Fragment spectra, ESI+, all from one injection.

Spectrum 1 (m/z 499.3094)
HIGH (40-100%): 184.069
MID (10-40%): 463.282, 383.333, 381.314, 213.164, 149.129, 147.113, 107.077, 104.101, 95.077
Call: Composition C27H47O6S+; not identified further. This ion alone may not settle the call. Much of the strong signal is not assigned to this ion. Retention time: 6.4 min.

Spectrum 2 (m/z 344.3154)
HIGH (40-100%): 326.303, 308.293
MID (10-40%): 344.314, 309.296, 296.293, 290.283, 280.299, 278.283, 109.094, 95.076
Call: Losses from the precursor: 2 H2O to 308.293, CH2O2 + H2O to 280.299. Retention time: 6.0 min.

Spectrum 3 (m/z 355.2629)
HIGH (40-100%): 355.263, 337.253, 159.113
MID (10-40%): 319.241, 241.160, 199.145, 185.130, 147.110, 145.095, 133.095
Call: Losses from the precursor: H2O to 337.253, 2 H2O to 319.241. Composition C24H35O2+; not identified further. Much of the strong signal is not assigned to this ion. Retention time: 5.9 min.

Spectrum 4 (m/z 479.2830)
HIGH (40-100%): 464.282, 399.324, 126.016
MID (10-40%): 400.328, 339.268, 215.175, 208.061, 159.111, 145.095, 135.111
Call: Best ion formula, uncertain: C27H43O5S+. This ion alone may not settle the call. Much of the strong signal is not assigned to this ion. Retention time: 5.4 min.

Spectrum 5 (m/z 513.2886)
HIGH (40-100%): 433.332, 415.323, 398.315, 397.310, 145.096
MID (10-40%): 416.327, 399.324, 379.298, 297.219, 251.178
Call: Losses from the precursor: SO3 to 433.332. Composition C27H45O7S+; not identified further. A better scan would help confirm this. Retention time: 5.2 min.

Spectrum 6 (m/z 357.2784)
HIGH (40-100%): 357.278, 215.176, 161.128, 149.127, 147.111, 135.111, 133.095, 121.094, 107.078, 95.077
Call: Composition C24H37O2+; not identified further. Much of the strong signal is not assigned to this ion. Retention time: 6.2 min.

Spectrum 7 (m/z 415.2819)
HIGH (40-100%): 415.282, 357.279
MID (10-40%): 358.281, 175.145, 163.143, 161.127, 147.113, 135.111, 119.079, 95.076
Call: Tentatively ChenoDeoxyCholic acid, CC(CCC(=O)O)C1CCC2C3C(O)CC4CC(O)CCC4(C)C3CCC12C or a related isomer (C24H40O4, [M+Na]+). Retention time: 6.2 min.

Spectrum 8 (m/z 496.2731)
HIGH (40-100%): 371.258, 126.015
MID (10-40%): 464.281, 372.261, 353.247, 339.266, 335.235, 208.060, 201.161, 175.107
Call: C26H42NO6S+; most likely C26H41NO6S as [M+H]+. No structure assigned. Retention time: 4.9 min.

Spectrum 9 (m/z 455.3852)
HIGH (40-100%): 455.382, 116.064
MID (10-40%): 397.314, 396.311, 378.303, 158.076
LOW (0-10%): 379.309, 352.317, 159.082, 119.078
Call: Losses from the precursor: C3H9N to 396.311. Best ion formula, uncertain: C26H51N2O4+. A better scan would help confirm this. Retention time: 5.8 min.

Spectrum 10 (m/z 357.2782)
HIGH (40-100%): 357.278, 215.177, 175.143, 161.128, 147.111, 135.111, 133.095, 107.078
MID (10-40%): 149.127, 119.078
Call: Best ion formula, uncertain: C24H37O2+. Much of the strong signal is not assigned to this ion. Retention time: 5.7 min.

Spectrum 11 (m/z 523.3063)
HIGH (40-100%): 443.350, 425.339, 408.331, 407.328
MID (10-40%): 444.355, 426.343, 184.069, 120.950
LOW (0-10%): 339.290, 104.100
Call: Losses from the precursor: SO3 to 443.350. C27H48NaO6S+; most likely C27H48O6S as [M+Na]+. No structure assigned. Retention time: 7.0 min.

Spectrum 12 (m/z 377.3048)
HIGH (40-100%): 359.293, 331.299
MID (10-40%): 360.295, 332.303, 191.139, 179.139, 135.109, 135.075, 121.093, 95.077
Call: Losses from the precursor: CH2O2 to 331.299. C24H41O3+; most likely C24H40O3 as [M+H]+. No structure assigned. Much of the strong signal is not assigned to this ion. Retention time: 7.0 min.

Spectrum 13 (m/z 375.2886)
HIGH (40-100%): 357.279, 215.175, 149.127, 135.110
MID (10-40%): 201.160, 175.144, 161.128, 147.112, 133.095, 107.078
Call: Losses from the precursor: H2O to 357.279. Composition C24H39O3+; not identified further. Much of the strong signal is not assigned to this ion. Retention time: 5.7 min.

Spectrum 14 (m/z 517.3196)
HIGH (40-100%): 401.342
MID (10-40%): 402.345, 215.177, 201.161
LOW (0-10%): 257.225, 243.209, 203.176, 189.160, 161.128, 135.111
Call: Composition C27H49O7S+; not identified further. A better scan would help confirm this. Retention time: 5.9 min.

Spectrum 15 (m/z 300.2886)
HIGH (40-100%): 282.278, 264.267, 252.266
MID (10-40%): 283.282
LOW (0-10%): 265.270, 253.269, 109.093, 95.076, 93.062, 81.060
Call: Losses from the precursor: H2O to 282.278, 2 H2O to 264.267. C18H38NO2+; most likely C18H37NO2 as [M+H]+. No structure assigned. Retention time: 5.8 min.

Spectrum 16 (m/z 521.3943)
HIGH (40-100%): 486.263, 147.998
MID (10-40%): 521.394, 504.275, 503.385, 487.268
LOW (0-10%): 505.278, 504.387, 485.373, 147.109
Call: Losses from the precursor: H2O to 503.385. Composition C30H53N2O5+; not identified further. A better scan would help confirm this. Much of the strong signal is not assigned to this ion. Retention time: 4.9 min.

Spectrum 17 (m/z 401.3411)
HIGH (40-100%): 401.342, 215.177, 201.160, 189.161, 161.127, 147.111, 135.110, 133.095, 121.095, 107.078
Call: Best ion formula, uncertain: C27H45O2+. Possibly formed in the source. Much of the strong signal is not assigned to this ion. Retention time: 5.9 min.

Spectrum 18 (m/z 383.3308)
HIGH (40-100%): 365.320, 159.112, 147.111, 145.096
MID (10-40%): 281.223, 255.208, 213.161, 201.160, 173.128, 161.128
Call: Losses from the precursor: H2O to 365.320. Composition C27H43O+; not identified further. Much of the strong signal is not assigned to this ion. Retention time: 6.1 min.

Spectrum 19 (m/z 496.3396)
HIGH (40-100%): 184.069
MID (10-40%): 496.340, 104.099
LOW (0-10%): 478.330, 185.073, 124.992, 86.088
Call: Composition C24H51NO7P+; not identified further. Retention time: 6.5 min.

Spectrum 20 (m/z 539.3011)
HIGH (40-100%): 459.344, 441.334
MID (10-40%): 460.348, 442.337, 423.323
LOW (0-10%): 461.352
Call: Losses from the precursor: SO3 to 459.344. C27H48NaO7S+; most likely C27H48O7S as [M+Na]+. No structure assigned. Class: Steroids and steroid derivatives. Retention time: 6.0 min.

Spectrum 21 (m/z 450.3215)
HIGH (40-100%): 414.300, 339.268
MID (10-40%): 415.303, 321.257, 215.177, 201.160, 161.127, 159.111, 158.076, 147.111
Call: Losses from the precursor: 2 H2O to 414.300. Composition C26H44NO5+; not identified further. A better scan would help confirm this. Retention time: 5.6 min.

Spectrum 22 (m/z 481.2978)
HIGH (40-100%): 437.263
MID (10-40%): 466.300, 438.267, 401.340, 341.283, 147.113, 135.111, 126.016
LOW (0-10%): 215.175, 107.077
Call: Losses from the precursor: SO3 to 401.340. Best ion formula, uncertain: C27H45O5S+. A better scan would help confirm this. Much of the strong signal is not assigned to this ion. Retention time: 6.3 min.

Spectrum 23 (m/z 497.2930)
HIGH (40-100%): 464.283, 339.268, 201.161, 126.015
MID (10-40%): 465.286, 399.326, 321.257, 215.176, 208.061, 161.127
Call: Composition C27H45O6S+; not identified further. A better scan would help confirm this. Much of the strong signal is not assigned to this ion. Retention time: 5.4 min.

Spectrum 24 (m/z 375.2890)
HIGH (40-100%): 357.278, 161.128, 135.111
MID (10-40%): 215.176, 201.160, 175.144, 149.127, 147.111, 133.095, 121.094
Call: Losses from the precursor: H2O to 357.278. C24H39O3+; most likely C24H38O3 as [M+H]+. No structure assigned. Much of the strong signal is not assigned to this ion. Retention time: 6.2 min.

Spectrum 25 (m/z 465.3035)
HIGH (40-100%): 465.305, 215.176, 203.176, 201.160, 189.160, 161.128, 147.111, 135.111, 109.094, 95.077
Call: Composition C27H45O4S+; not identified further. Much of the strong signal is not assigned to this ion. Retention time: 7.0 min.

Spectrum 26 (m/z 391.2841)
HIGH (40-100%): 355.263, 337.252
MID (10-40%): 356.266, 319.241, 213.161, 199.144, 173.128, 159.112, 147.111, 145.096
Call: Losses from the precursor: 2 H2O to 355.263, 3 H2O to 337.252. C24H39O4+; most likely C24H38O4 as [M+H]+. No structure assigned. Much of the strong signal is not assigned to this ion. Retention time: 5.9 min.

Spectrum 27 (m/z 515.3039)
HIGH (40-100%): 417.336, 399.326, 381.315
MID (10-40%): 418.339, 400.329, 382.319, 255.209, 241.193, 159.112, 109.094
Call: Best ion formula, uncertain: C27H47O7S+. This ion alone may not settle the call. Retention time: 5.7 min.

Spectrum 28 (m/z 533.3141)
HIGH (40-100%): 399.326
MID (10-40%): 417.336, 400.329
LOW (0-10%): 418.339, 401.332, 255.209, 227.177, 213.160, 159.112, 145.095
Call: Best ion formula, uncertain: C27H49O8S+. The call may need more than this one scan. Retention time: 5.4 min.

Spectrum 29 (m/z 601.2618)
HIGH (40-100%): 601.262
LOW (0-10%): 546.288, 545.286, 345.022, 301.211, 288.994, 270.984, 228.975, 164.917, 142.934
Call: Best ion formula, uncertain: C30H42NaO11+. A better scan would help confirm this. Retention time: 7.0 min.

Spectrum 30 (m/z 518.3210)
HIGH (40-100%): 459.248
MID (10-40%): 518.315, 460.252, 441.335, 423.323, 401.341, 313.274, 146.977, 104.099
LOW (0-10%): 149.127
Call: Losses from the precursor: C3H9N to 459.248. Likely the lipid LPC 16:0 (C24H50NO7P, [M+Na]+). A better scan would help confirm this. Retention time: 6.5 min.

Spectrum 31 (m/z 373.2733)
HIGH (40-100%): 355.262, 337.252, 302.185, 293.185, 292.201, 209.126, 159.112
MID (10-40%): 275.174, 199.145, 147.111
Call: Losses from the precursor: H2O to 355.262, 2 H2O to 337.252. Best ion formula, uncertain: C24H37O3+. Much of the strong signal is not assigned to this ion. Retention time: 5.9 min.

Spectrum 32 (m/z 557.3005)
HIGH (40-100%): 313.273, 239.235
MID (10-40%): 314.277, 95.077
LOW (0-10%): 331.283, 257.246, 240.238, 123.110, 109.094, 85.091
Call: Tentatively the lipid SQMG 16:0 (C25H48O11S, [M+H]+). A better scan would help confirm this. Retention time: 7.1 min.

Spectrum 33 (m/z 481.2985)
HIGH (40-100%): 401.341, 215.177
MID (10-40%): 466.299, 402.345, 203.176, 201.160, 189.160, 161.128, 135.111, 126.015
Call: Losses from the precursor: SO3 to 401.341. Best ion formula, uncertain: C27H45O5S+. A better scan would help confirm this. Much of the strong signal is not assigned to this ion. Retention time: 5.9 min.

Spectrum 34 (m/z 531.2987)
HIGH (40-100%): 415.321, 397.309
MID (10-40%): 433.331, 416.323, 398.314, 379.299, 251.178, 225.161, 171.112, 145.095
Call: Composition C27H47O8S+; not identified further. A better scan would help confirm this. Much of the strong signal is not assigned to this ion. Retention time: 5.2 min.

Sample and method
Source: Kyphosus vaigiensis
Acquired on: maXis
Preparation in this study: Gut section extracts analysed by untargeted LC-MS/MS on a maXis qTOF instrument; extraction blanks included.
Setting: farmed
Material: gut (foregut or midgut)
Treatment: Gracilaria diet
Dataset: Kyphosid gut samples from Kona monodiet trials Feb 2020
